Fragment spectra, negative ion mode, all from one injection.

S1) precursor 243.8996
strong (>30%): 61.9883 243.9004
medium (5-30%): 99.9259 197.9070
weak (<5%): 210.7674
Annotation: Likely inorganic or metal-containing ion. This scan alone may not settle the call. Retention time: 1.0 min. Energy setting: 57.

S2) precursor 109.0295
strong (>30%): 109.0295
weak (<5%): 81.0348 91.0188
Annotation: Likely Catechol, Oc1ccccc1O (C6H6O2, [M-H]-). Retention time: 1.1 min. Energy setting: 57.
Peaks:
- 109.0295 C6H5O2- precursor
- 81.0348 C5H5O-
Candidates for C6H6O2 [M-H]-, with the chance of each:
- Catechol, Oc1ccccc1O: 0.80
- 2-Cyclohexene-1,4-dione, O=C1C=CC(=O)CC1: 0.09
- other: 0.11

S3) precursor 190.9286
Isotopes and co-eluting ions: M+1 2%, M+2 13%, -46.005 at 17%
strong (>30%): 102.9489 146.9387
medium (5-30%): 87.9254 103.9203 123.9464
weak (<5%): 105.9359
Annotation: Likely inorganic or metal-containing ion. Retention time: 1.1 min. Energy setting: 57.

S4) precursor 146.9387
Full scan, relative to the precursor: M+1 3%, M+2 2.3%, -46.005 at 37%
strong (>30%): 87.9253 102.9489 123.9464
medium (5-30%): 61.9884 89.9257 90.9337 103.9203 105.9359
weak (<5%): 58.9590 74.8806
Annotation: Likely inorganic or metal-containing ion. Retention time: 1.1 min. Energy setting: 57.

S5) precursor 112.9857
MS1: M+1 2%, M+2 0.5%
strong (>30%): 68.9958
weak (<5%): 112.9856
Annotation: Likely Trifluoroacetic acid, O=C(O)C(F)(F)F (C2HF3O2, [M-H]-). Likely class: Carboxylic acids and derivatives. This scan alone may not settle the call. Retention time: 1.1 min. Energy setting: 57.
Peaks:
- 112.9856 C2F3O2- precursor
- 68.9958 CF3-
Candidates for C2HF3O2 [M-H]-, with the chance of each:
- Trifluoroacetic acid, O=C(O)C(F)(F)F: 0.72
- other: 0.28

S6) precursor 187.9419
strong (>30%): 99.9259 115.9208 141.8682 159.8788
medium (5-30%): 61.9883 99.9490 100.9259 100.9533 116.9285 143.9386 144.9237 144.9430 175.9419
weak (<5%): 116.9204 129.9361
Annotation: Likely inorganic or metal-containing ion. Retention time: 1.1 min. Energy setting: 57.

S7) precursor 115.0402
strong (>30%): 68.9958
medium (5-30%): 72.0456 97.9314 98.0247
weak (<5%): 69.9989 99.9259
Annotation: Tentative composition C5H7O3-. Much of the strong signal is not assigned to this ion. The spectrum may be mixed. Retention time: 1.1 min. Energy setting: 57.

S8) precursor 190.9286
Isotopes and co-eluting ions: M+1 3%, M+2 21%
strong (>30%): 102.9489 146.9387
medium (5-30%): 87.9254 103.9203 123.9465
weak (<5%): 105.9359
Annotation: Likely inorganic or metal-containing ion. Retention time: 1.1 min. Energy setting: 57.

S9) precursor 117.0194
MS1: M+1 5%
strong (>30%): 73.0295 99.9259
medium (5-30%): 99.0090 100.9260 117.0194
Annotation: Likely Succinic acid, O=C(O)CCC(=O)O (C4H6O4, [M-H]-). Retention time: 1.1 min. Energy setting: 57.

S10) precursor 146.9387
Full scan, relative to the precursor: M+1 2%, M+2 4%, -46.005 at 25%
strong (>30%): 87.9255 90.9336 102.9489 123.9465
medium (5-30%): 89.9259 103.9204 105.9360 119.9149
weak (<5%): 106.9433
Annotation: Likely inorganic or metal-containing ion. Retention time: 1.2 min. Energy setting: 57.

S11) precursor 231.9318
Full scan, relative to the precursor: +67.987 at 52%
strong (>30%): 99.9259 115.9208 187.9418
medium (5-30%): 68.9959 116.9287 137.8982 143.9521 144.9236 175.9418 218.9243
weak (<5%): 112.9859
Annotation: Likely inorganic or metal-containing ion. Retention time: 1.2 min. Energy setting: 57.

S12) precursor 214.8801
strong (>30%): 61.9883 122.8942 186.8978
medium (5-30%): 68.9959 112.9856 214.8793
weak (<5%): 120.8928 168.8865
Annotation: Likely inorganic or metal-containing ion. Retention time: 1.2 min. Energy setting: 57.

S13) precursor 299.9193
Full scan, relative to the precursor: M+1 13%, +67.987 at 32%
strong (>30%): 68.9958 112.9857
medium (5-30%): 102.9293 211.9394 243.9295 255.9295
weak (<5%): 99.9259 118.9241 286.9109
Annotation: Likely inorganic or metal-containing ion. Retention time: 1.2 min. Energy setting: 57.

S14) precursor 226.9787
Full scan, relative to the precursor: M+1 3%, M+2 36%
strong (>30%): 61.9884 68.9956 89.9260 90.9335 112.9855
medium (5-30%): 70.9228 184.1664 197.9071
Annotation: Likely inorganic or metal-containing ion. Retention time: 1.2 min. Energy setting: 57.

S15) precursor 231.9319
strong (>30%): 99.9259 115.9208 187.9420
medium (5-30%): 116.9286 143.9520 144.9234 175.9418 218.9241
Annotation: Likely inorganic or metal-containing ion. Retention time: 1.2 min. Energy setting: 57.

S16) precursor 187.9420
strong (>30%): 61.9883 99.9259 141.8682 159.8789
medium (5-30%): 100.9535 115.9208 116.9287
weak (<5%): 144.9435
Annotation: Likely inorganic or metal-containing ion. The spectrum may be mixed. Retention time: 1.3 min. Energy setting: 57.

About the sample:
Species named by the depositors: Eggerthella lenta
Mass spectrometer: Thermo Q Exactive HF hybrid Orbitrap
Sample metadata: sample: HR_2243_TP3i_2; time: 44; time point: TP3
Title: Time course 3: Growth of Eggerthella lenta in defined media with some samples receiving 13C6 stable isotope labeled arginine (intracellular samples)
